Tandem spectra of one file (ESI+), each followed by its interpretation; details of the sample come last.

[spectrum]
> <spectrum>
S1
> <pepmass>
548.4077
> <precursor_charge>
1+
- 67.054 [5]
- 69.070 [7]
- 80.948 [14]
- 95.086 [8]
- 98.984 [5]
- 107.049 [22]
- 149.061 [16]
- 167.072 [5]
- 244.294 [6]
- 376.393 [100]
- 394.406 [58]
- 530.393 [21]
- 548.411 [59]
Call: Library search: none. No formula scored well. Low-mass fragments fit 107.049 C7H7O+, 95.086 C7H11+, 69.070 C5H9+, 67.054 C5H7+. Observed at 17.3 min. CE 32.

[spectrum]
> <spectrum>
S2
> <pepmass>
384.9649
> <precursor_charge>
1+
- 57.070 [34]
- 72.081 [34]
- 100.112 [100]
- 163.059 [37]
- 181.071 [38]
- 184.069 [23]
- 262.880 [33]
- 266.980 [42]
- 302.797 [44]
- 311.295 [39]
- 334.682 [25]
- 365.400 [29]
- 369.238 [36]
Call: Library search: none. No formula scored well. Low-mass fragments fit 100.112 C6H14N+, 72.081 C4H10N+, 57.070 C4H9+. The spectrum may be mixed. Observed at 17.6 min. CE 32.

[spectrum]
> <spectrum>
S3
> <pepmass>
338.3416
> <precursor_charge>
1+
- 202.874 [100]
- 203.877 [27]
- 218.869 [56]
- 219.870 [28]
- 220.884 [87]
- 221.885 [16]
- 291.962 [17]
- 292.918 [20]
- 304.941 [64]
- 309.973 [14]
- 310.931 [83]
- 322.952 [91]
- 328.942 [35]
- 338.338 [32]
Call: Best ion formula, uncertain: C22H44NO+. Much of the strong signal is not assigned to this ion. The spectrum may be mixed. Observed at 17.7 min. CE 32.

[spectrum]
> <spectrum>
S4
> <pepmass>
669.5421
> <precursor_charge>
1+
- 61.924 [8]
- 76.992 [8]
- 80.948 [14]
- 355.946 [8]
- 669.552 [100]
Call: Likely inorganic or metal-containing ion. Observed at 17.8 min. CE 32.

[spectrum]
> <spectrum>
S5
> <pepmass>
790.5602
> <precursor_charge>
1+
- 86.097 [59] (C5H12N+)
- 95.085 [9] (C7H11+)
- 104.107 [35] (C5H14NO+)
- 146.982 [48]
- 184.074 [10] (C5H15NO4P+)
- 206.057 [12] (C7H13NO4P+)
- 298.951 [14]
- 542.491 [100]
- 543.491 [31]
- 605.551 [40] (C39H73O4+)
- 666.486 [61]
- 667.475 [26]
- 725.553 [39]
- 726.562 [17]
Call: Tentatively the lipid PS 36:1 (C42H80NO10P, [M+H]+). Observed at 17.8 min. CE 32.

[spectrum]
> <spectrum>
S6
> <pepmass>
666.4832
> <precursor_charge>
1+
- 146.982 [37] (C2H5NaO4P+)
- 369.351 [8] (C27H45+)
- 502.500 [4] (C34H64NO+)
- 542.301 [4]
- 542.492 [100] (C34H65NNaO2+)
- 666.486 [54] (C36H70NNaO6P+ precursor)
Call: Ion C36H70NNaO6P+, likely [M+Na]+ of C36H70NO6P; structure open. Observed at 17.9 min. CE 32.
Candidates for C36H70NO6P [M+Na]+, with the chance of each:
0.21 CCCCCCCCCCCCCC=CC(O)C(COP1(=O)OCCO1)NC(=O)CCCCCCCCCCCCCCC (in silico)
0.79 none of these

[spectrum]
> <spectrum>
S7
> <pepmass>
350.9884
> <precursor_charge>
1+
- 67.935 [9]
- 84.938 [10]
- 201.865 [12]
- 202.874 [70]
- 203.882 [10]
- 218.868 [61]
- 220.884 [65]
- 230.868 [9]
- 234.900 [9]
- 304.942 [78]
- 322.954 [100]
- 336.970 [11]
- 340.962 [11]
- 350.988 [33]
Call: Likely inorganic or metal-containing ion. The spectrum may be mixed. Observed at 18.0 min. CE 32.

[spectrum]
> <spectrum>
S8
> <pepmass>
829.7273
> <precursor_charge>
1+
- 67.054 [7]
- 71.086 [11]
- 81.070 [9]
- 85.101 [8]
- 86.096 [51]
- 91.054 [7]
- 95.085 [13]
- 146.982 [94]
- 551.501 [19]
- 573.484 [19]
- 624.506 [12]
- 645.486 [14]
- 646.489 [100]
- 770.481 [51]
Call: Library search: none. No formula scored well. Low-mass fragments fit 95.085 C7H11+, 91.054 C7H7+, 86.096 C5H12N+, 85.101 C6H13+, 81.070 C6H9+, 71.086 C5H11+, 67.054 C5H7+. The spectrum may be mixed. Observed at 18.1 min. CE 32.

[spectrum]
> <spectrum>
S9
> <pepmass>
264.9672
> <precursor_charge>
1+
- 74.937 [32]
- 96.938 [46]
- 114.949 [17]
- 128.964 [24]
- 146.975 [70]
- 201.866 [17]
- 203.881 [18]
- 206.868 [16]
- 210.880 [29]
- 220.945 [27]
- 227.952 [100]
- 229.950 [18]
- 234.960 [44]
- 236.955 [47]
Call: Likely inorganic or metal-containing ion. The spectrum may be mixed. Observed at 18.1 min. CE 32.

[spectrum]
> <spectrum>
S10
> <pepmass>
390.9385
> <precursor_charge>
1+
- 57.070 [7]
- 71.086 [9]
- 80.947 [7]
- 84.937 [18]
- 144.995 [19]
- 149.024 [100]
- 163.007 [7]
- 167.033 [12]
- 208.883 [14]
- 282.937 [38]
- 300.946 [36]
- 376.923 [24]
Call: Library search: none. No formula scored well. Low-mass fragments fit 71.086 C5H11+, 57.070 C4H9+. Observed at 18.1 min. CE 32.

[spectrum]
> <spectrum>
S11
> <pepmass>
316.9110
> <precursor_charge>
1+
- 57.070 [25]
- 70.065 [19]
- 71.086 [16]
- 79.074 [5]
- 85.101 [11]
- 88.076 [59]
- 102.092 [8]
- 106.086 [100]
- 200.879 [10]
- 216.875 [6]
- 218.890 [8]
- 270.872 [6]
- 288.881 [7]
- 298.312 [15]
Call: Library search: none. No formula scored well. Low-mass fragments fit 106.086 C4H12NO2+, 102.092 C5H12NO+, 88.076 C4H10NO+, 85.101 C6H13+, 71.086 C5H11+, 70.065 C4H8N+, 57.070 C4H9+. Commonly read as 70.065 (proline immonium), though other structures fit. The spectrum may be mixed. Observed at 18.4 min. CE 32.

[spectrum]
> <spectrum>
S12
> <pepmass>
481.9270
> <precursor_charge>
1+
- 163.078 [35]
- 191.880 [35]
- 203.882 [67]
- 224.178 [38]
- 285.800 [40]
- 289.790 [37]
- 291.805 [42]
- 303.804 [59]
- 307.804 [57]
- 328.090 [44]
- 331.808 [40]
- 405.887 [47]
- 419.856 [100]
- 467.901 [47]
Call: Likely inorganic or metal-containing ion. Observed at 18.4 min. CE 32.

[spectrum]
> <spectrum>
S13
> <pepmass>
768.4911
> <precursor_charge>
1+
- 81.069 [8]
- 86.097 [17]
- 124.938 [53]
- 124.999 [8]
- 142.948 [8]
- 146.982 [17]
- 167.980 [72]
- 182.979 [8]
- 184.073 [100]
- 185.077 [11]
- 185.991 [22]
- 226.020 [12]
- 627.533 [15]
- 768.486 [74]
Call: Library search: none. No formula scored well. Low-mass fragments fit 86.097 C5H12N+, 81.069 C6H9+. Observed at 18.5 min. CE 32.

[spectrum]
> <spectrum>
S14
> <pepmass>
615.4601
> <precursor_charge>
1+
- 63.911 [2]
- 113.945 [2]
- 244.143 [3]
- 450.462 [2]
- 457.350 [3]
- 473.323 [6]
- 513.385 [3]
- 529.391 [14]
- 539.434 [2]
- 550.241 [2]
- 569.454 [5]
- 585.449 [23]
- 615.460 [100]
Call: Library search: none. Formula candidates: C36H64NaO6+ 0.30. Losses from the precursor: CH2O to 585.449, CH2O2 to 569.454. Observed at 18.6 min. CE 32.

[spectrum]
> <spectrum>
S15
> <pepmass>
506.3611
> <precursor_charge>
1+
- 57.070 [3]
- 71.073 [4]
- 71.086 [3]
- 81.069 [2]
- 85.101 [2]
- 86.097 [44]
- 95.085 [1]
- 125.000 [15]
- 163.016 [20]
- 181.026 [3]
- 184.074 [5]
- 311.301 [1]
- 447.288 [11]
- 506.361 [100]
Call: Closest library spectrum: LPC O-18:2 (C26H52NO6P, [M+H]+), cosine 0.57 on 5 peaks; too weak to name it. No formula scored well. Losses from the precursor: C3H9N to 447.288. Low-mass fragments fit 86.097 C5H12N+, 71.086 C5H11+, 57.070 C4H9+. Observed at 18.8 min. CE 32.

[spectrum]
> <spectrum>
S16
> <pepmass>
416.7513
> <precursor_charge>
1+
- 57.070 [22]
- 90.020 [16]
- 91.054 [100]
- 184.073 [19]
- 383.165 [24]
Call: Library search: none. No formula scored well. Low-mass fragments fit 91.054 C7H7+, 57.070 C4H9+. Commonly read as 91.054 (benzyl or tropylium), though other structures fit. Observed at 19.2 min. CE 32.

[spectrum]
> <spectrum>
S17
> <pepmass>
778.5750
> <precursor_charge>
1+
- 67.054 [14] (C5H7+)
- 79.054 [12] (C6H7+)
- 81.070 [14] (C6H9+)
- 91.054 [14] (C7H7+)
- 93.070 [14] (C7H9+)
- 95.086 [15] (C7H11+)
- 105.070 [9] (C8H9+)
- 107.086 [9] (C8H11+)
- 119.086 [10] (C9H11+)
- 121.101 [8] (C9H13+)
- 294.315 [14] (C20H40N+)
- 361.274 [10] (C23H37O3+)
- 387.289 [100] (C25H39O3+)
- 392.293 [29] (C20H43NO4P+)
Call: Tentatively the lipid PE O-40:6 (C45H80NO7P, [M+H]+). Observed at 19.3 min. CE 32.

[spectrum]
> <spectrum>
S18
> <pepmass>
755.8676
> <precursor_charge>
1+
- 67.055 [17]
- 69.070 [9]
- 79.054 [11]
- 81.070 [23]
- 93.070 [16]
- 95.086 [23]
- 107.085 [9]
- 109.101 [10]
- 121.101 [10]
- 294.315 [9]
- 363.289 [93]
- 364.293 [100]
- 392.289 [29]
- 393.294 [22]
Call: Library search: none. No formula scored well. Low-mass fragments fit 121.101 C9H13+, 109.101 C8H13+, 95.086 C7H11+, 93.070 C7H9+, 81.070 C6H9+, 79.054 C6H7+, 69.070 C5H9+, 67.055 C5H7+. Observed at 19.5 min. CE 32.

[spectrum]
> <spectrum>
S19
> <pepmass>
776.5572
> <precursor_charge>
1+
- 81.070 [18] (C6H9+)
- 93.070 [14] (C7H9+)
- 95.085 [15] (C7H11+)
- 107.086 [11] (C8H11+)
- 120.966 [84]
- 145.998 [13] (C2H6NNaO3P+)
- 164.008 [100] (C2H8NNaO4P+)
- 184.074 [82]
- 185.077 [17]
- 307.299 [20] (C21H39O+)
- 465.242 [18]
- 635.538 [17]
- 733.513 [39] (C41H75NaO7P+ (C2H5N lost))
- 776.555 [38] (C43H80NNaO7P+ precursor)
Call: Best ion formula, uncertain: C43H80NNaO7P+. Observed at 19.5 min. CE 32.

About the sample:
Species: Homo sapiens
Acquired on: Thermo Q Exactive HF-X Orbitrap
Birth outcome: Live birth
Clinical group: normal semen quality
Material: seminal plasma
This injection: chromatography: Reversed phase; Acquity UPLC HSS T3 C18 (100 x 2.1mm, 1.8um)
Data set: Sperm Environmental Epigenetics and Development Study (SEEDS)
